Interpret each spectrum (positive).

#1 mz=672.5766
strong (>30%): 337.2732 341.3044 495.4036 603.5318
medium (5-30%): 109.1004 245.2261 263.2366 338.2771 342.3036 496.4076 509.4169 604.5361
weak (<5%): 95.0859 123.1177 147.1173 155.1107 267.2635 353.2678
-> Best ion formula, uncertain: C39H78NO7+. Retention 1104 s.
Fragment ions: m/z 95.0859 C7H11+; m/z 109.1004 C8H13+; m/z 245.2261 C18H29+; m/z 263.2366 C18H31O+; m/z 337.2732 C21H37O3+; m/z 341.3044 C21H41O3+; m/z 353.2678 C21H37O4+

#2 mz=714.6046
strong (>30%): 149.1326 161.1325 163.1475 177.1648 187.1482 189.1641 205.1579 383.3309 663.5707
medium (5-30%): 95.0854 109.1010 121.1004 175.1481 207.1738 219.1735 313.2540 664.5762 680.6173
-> Mass differences fit H2S to 680.6173. Low-mass fragments fit 109.1010 C8H13+, 95.0854 C7H11+. Retention 1105 s.

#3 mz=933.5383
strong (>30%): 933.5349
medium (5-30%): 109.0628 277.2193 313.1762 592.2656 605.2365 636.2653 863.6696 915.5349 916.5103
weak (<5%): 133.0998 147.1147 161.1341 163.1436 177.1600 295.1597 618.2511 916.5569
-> Mass differences fit NH3 to 916.5103. Retention 1109 s.

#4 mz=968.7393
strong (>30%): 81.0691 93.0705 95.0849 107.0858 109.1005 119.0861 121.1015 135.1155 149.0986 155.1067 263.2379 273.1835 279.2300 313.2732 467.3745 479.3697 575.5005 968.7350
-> Best ion formula, uncertain: C55H102NO12+. Estimated probability 0.72. Retention 1109 s.
Fragment ions: m/z 81.0691 C6H9+; m/z 93.0705 C7H9+; m/z 95.0849 C7H11+; m/z 107.0858 C8H11+; m/z 109.1005 C8H13+; m/z 119.0861 C9H11+; m/z 155.1067 C9H15O2+; m/z 263.2379 C18H31O+; m/z 273.1835 C18H25O2+; m/z 313.2732 C19H37O3+; m/z 467.3745 C28H51O5+; m/z 479.3697 C36H47+; m/z 575.5005 C37H67O4+; m/z 968.7350 precursor

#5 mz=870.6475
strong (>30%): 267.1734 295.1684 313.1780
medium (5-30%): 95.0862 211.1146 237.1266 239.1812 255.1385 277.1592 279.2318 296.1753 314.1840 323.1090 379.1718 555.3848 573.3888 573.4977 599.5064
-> Low-mass fragments fit 95.0862 C7H11+. Retention 1114 s.

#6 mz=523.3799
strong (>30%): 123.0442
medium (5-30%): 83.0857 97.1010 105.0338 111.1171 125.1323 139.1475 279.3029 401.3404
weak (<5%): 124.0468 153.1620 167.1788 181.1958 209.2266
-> Best ion formula, uncertain: C34H51O4+. Estimated probability 0.80. Retention 1116 s.
Fragment ions: m/z 83.0857 C6H11+; m/z 97.1010 C7H13+; m/z 105.0338 C7H5O+; m/z 111.1171 C8H15+; m/z 123.0442 C7H7O2+; m/z 125.1323 C9H17+; m/z 139.1475 C10H19+; m/z 181.1958 C13H25+; m/z 401.3404 C27H45O2+

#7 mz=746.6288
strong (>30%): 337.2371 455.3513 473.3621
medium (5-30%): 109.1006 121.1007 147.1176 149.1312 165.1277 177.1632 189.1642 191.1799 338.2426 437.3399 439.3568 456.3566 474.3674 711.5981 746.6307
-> Likely formula C46H80O6 ([M+NH4]+, ion C46H84NO6+). Estimated probability 0.85. Retention 1117 s.
Fragment ions: m/z 109.1006 C8H13+; m/z 165.1277 C11H17O+; m/z 177.1632 C13H21+; m/z 189.1642 C14H21+; m/z 191.1799 C14H23+; m/z 337.2371 C20H33O4+; m/z 473.3621 C30H49O4+; m/z 746.6307 precursor

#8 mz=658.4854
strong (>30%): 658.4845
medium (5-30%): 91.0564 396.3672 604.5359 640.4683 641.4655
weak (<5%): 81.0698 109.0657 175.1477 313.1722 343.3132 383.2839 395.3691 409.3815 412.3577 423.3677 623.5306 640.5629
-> Low-mass fragments fit 81.0698 C6H9+. Retention 1119 s.

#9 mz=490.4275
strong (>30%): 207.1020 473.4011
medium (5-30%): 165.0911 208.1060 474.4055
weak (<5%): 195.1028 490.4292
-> [M+NH4]+ of C31H52O3; probably alpha-TOCHOPHERYL ACETATE, CC(=O)Oc1c(C)c(C)c2c(c1C)CCC(C)(CCCC(C)CCCC(C)CCCC(C)C)O2 or a near isomer. Class: Prenol lipids. Estimated probability 0.77. Retention 1120 s.
Fragment ions: m/z 165.0911 C10H13O2+; m/z 207.1020 C12H15O3+; m/z 473.4011 C31H53O3+; m/z 490.4292 precursor
Candidates for C31H52O3 [M+NH4]+, with the chance of each: alpha-TOCHOPHERYL ACETATE, CC(=O)Oc1c(C)c(C)c2c(c1C)CCC(C)(CCCC(C)CCCC(C)CCCC(C)C)O2 0.77; other 0.23

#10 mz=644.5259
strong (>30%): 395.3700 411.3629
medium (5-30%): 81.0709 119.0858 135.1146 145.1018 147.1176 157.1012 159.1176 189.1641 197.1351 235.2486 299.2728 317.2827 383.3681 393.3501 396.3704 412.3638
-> Best ion formula, uncertain: C40H70NO5+. Estimated probability 0.82. Retention 1120 s.
Fragment ions: m/z 119.0858 C9H11+; m/z 145.1018 C11H13+; m/z 157.1012 C12H13+; m/z 159.1176 C12H15+; m/z 189.1641 C14H21+; m/z 299.2728 C22H35+; m/z 317.2827 C22H37O+; m/z 383.3681 C28H47+; m/z 393.3501 C29H45+; m/z 411.3629 C29H47O+

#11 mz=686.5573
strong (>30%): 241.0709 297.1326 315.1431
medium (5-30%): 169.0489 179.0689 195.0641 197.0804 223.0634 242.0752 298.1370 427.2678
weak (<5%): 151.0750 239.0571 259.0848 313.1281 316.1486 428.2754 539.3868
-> Best ion formula, uncertain: C39H76NO8+. Estimated probability 0.59. Retention 1124 s.
Fragment ions: m/z 151.0750 C9H11O2+; m/z 169.0489 C8H9O4+; m/z 195.0641 C10H11O4+; m/z 197.0804 C10H13O4+; m/z 241.0709 C11H13O6+; m/z 297.1326 C15H21O6+; m/z 313.1281 C15H21O7+; m/z 315.1431 C15H23O7+

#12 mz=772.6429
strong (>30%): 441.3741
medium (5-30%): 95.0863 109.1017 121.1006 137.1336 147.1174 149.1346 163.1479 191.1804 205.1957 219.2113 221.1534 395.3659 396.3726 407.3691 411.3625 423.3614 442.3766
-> Best ion formula, uncertain: C48H86NO6+. This scan alone may not settle the call. Estimated probability 0.57. Retention 1126 s.
Fragment ions: m/z 95.0863 C7H11+; m/z 109.1017 C8H13+; m/z 191.1804 C14H23+; m/z 205.1957 C15H25+; m/z 219.2113 C16H27+; m/z 221.1534 C14H21O2+; m/z 395.3659 C29H47+; m/z 407.3691 C30H47+; m/z 411.3625 C29H47O+; m/z 423.3614 C30H47O+; m/z 441.3741 C30H49O2+

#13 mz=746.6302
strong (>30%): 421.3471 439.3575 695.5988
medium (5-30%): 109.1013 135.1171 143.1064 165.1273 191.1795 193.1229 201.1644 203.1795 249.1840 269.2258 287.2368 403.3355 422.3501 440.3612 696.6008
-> Likely formula C46H80O6 ([M+NH4]+, ion C46H84NO6+). Retention 1131 s.

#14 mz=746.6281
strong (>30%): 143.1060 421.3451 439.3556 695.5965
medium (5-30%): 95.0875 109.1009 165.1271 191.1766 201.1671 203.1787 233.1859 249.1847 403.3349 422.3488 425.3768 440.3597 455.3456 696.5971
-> Likely formula C46H80O6 ([M+NH4]+, ion C46H84NO6+). Retention 1134 s.

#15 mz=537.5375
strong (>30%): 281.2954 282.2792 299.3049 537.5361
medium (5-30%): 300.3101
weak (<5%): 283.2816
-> Tentatively N-[2-(hexadecanoylamino)ethyl]hexadecanamide, CCCCCCCCCCCCCCCC(=O)NCCNC(=O)CCCCCCCCCCCCCCC or a related isomer (C34H68N2O2, [M+H]+). Estimated probability 0.66. Retention 1144 s.
Fragment ions: m/z 281.2954 C18H37N2+; m/z 282.2792 C18H36NO+; m/z 299.3049 C18H39N2O+; m/z 537.5361 precursor
Candidates for C34H68N2O2 [M+H]+, with the chance of each: N-[2-(hexadecanoylamino)ethyl]hexadecanamide, CCCCCCCCCCCCCCCC(=O)NCCNC(=O)CCCCCCCCCCCCCCC 0.66; other 0.34

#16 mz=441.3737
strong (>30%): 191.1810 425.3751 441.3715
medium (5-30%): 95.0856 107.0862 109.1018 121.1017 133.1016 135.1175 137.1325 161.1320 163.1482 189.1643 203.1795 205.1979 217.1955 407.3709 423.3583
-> Composition C30H49O2+; not identified further. Retention 1145 s.

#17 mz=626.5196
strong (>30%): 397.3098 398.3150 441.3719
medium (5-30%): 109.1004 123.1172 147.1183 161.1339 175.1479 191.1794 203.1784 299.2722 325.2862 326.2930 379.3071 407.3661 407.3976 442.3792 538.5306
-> Low-mass fragments fit 109.1004 C8H13+. Retention 1147 s.

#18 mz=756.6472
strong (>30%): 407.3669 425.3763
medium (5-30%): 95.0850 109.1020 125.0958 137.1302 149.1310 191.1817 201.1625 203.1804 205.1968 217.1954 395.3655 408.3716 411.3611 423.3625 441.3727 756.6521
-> Likely formula C48H82O5 ([M+NH4]+, ion C48H86NO5+). Estimated probability 0.80. Retention 1149 s.
Fragment ions: m/z 95.0850 C7H11+; m/z 109.1020 C8H13+; m/z 125.0958 C8H13O+; m/z 203.1804 C15H23+; m/z 217.1954 C16H25+; m/z 395.3655 C29H47+; m/z 407.3669 C30H47+; m/z 411.3611 C29H47O+; m/z 423.3625 C30H47O+; m/z 425.3763 C30H49O+; m/z 441.3727 C30H49O2+; m/z 756.6521 precursor

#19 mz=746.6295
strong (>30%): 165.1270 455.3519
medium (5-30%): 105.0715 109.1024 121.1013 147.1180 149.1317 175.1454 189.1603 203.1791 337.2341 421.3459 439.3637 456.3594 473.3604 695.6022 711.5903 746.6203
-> Likely formula C46H80O6 ([M+NH4]+, ion C46H84NO6+). Retention 1149 s.

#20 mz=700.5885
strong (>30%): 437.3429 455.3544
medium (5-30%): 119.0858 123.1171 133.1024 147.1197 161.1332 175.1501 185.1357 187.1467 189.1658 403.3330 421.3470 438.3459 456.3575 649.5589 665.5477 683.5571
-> Low-mass fragments fit 119.0858 C9H11+. Retention 1155 s.

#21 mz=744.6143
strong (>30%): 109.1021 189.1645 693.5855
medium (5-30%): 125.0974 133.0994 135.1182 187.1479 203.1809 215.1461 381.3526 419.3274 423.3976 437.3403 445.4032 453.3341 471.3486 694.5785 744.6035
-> Best ion formula, uncertain: C46H82NO6+. Estimated probability 0.88. Retention 1155 s.
Fragment ions: m/z 109.1021 C8H13+; m/z 187.1479 C14H19+; m/z 189.1645 C14H21+; m/z 381.3526 C28H45+; m/z 423.3976 C31H51+; m/z 445.4032 C30H53O2+; m/z 471.3486 C30H47O4+; m/z 694.5785 C45H76NO4+

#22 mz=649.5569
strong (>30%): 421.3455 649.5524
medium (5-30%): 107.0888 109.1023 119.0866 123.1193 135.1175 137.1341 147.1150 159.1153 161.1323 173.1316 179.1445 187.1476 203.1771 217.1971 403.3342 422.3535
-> Best ion formula, uncertain: C44H73O3+. Retention 1157 s.

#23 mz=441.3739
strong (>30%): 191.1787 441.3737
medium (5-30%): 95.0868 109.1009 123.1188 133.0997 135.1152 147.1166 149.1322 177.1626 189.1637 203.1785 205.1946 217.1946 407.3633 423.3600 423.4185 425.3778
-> Composition C30H49O2+; not identified further. Retention 1158 s.

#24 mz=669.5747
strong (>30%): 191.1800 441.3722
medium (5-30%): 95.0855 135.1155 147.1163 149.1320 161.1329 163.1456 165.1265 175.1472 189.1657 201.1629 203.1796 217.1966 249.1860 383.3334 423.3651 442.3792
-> Low-mass fragments fit 95.0855 C7H11+. Retention 1158 s.

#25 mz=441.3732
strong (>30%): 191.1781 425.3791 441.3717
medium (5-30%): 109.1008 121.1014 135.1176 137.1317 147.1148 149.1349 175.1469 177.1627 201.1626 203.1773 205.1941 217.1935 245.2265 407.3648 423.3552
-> Composition C30H49O2+; not identified further. Retention 1160 s.

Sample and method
Source given for the study: eudicotyledons
Instrument: Maxis II q-TOF
Preparation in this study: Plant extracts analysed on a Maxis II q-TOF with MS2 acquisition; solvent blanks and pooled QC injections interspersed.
Title: Various plant parts
